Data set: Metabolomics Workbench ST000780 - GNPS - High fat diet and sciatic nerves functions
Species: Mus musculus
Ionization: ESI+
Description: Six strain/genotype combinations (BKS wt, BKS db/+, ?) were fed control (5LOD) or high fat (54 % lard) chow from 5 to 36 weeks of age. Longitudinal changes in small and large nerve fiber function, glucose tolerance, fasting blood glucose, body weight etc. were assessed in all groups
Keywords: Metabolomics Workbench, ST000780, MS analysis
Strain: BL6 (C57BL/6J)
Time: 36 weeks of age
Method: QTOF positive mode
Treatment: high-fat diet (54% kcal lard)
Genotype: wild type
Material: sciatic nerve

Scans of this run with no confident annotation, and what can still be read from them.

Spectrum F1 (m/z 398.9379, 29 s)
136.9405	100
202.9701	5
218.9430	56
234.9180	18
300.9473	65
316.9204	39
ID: Likely inorganic or metal-containing ion. (p = 0.80)

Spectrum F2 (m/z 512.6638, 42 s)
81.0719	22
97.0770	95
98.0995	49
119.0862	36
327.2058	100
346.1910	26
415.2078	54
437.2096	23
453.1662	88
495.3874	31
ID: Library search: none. Formula: undetermined. Small ions: 119.0862 C9H11+, 97.0770 C5H9N2+.

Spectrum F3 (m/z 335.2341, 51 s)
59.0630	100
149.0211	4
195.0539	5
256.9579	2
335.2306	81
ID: Best ion formula, uncertain: C19H31N2O3+. This ion alone may not settle the call.
